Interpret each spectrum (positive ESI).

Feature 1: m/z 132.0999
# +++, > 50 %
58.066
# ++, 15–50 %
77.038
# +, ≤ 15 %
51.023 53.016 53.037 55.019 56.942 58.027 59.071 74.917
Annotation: Likely formula C6H13NO2 ([M+H]+, ion C6H14NO2+). Retention time: 115 s.
Fragment ions: 51.023 C4H3+ (loss of C2H11NO2) | 53.037 C4H5+ (loss of C2H9NO2) | 55.019 C3H3O+ (loss of C3H11NO) | 58.066 C3H8N+ (loss of C3H6O2)

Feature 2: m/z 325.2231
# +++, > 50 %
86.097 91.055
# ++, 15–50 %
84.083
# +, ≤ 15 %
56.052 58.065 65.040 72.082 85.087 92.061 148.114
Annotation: [M]+ of C21H29N2O, probably Denatonium, CC[N+](CC)(CC(=O)Nc1c(C)cccc1C)Cc1ccccc1. Class: Carboxylic acids and derivatives. Retention time: 119 s.
Possible structures for C21H29N2O [M]+ (probability): Denatonium, CC[N+](CC)(CC(=O)Nc1c(C)cccc1C)Cc1ccccc1 86% | other 14%
Fragment ions: 58.065 C3H8N+ | 86.097 C5H12N+ | 91.055 C7H7+ benzyl/tropylium

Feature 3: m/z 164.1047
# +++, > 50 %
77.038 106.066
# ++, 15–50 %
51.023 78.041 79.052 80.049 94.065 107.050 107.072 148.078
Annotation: Fragments with one fitting formula: 106.066 C7H8N+. Formula: undetermined. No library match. Retention time: 131 s.

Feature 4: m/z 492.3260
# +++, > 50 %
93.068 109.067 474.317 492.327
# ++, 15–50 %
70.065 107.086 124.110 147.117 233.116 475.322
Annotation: Precursor loses H2O to 474.317. Fragments with one fitting formula: 147.117 C11H15+, 107.086 C8H11+, 70.065 C4H8N+. Possible markers: 70.065 (proline immonium). Formula: undetermined. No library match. Retention time: 143 s.

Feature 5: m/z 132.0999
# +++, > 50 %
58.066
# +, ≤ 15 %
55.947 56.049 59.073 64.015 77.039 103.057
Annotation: Likely formula C6H13NO2 ([M+H]+, ion C6H14NO2+). Retention time: 151 s.
Possible structures (probability): Alanine betaine, CC(C(=O)[O-])[N+](C)(C)C as [M+H]+ 32% | (2-methoxy-2-oxoethyl)-trimethylazanium, COC(=O)C[N+](C)(C)C as [M]+ 7% | Beta-alanine betaine, C[N+](C)(C)CCC(=O)[O-] as [M+H]+ 4% | (3-hydroxy-2-oxopropyl)-trimethylazanium, C[N+](C)(C)CC(=O)CO as [M]+ 4% | other 53%
Fragment ions: 56.049 C3H6N+ (loss of C3H8O2) | 58.066 C3H8N+ (loss of C3H6O2)

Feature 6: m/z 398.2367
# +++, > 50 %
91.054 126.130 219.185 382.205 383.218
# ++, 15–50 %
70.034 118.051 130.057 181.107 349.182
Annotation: Best ion formula, uncertain: C21H33N3NaO3+. Another ion of the same compound would help confirm this. Retention time: 164 s.

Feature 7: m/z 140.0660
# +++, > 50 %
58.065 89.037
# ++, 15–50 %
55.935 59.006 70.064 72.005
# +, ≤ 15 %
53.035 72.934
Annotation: Fragments with one fitting formula: 70.064 C4H8N+, 58.065 C3H8N+. Possible markers: 70.064 (proline immonium). Formula: undetermined. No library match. Retention time: 181 s.

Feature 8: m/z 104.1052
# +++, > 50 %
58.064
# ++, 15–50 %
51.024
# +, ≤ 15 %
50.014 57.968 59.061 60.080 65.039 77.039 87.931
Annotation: Precursor loses C2H6O to 58.064. Fragments with one fitting formula: 60.080 C3H10N+, 59.061 C2H7N2+, 58.064 C3H8N+. Formula: undetermined. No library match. Retention time: 187 s.

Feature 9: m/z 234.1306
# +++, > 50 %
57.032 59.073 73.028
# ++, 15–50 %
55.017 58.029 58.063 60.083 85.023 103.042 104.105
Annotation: Best ion formula, uncertain: C10H20NO5+. This scan alone may not settle the call. Retention time: 246 s.
Possible structures (probability): C[N+](C)(C)CCOC(=O)C(O)CCC(=O)O as [M]+ (in silico) 6% | Hydroxypropionylcarnitine, C[N+](C)(C)CC(CC(=O)[O-])OC(=O)CCO as [M+H]+ 4% | other 90%
Fragment ions: 55.017 C3H3O+ | 57.032 C3H5O+ | 58.029 C2H4NO+ | 73.028 C3H5O2+

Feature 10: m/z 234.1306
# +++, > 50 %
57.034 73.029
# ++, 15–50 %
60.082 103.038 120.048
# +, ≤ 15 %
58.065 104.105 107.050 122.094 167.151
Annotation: Ion formula C10H20NO5+; adduct and structure open. This scan alone may not settle the call. Retention time: 270 s.
Possible structures (probability): C[N+](C)(C)CCOC(=O)C(O)CCC(=O)O as [M]+ (in silico) 7% | Hydroxypropionylcarnitine, C[N+](C)(C)CC(CC(=O)[O-])OC(=O)CCO as [M+H]+ 5% | other 88%
Fragment ions: 57.034 C3H5O+ | 58.065 C3H8N+ | 60.082 C3H10N+ | 73.029 C3H5O2+ | 103.038 C4H7O3+ | 107.050 C7H7O+

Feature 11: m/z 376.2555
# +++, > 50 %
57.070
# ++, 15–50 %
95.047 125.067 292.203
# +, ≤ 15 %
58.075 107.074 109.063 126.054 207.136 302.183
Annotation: Likely formula C21H33N3O3 ([M+H]+, ion C21H34N3O3+). Retention time: 286 s.
Possible structures for C21H33N3O3 [M+H]+ (probability): CC(C)(C)C(=O)Nc1cc(NC(=O)C(C)(C)C)cc(NC(=O)C(C)(C)C)c1 13% | other 87%
Fragment ions: 57.070 C4H9+ | 126.054 C6H8NO2+

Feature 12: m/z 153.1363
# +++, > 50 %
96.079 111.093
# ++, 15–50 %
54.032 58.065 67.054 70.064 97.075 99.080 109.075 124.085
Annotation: Precursor loses C4H8 to 97.075. Fragments with one fitting formula: 70.064 C4H8N+, 58.065 C3H8N+. Possible markers: 70.064 (proline immonium). Formula: undetermined. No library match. Retention time: 288 s.

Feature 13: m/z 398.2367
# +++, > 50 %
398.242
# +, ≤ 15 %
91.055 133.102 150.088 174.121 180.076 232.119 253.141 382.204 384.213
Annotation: Best ion formula, uncertain: C21H33N3NaO3+. Another ion of the same compound would help confirm this. Retention time: 360 s.
Fragment ions: 91.055 C7H7+ | 133.102 C10H13+ | 180.076 C8H10N3O2+ | 398.242 C21H33N3NaO3+ precursor

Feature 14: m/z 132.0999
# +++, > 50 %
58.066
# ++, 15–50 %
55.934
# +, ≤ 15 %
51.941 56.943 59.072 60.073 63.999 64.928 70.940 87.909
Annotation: Likely formula C6H13NO2 ([M+H]+, ion C6H14NO2+). Class: Carboxylic acids and derivatives. Retention time: 384 s.
Fragment ions: 58.066 C3H8N+ (loss of C3H6O2)

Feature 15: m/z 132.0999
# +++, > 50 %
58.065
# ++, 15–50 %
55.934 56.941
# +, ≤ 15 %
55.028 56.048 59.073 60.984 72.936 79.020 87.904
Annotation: Likely formula C6H13NO2 ([M+H]+, ion C6H14NO2+). Class: Carboxylic acids and derivatives. Retention time: 408 s.
Fragment ions: 56.048 C3H6N+ (loss of C3H8O2) | 58.065 C3H8N+ (loss of C3H6O2)

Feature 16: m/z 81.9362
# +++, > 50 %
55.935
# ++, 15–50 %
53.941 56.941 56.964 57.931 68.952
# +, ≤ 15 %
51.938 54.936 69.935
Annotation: Reads as inorganic or metal-containing ion. Retention time: 414 s.

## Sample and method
Study organism: Marine sponges, algae and tunicates
Study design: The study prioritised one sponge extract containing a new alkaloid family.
Extract: n-BuOH partition of EtOH extract
Method: UPLC-QTOF MS/MS, Agilent 6545
Material: marine sponge n-BuOH extract
Data set: Marine Specimens Lab
Repository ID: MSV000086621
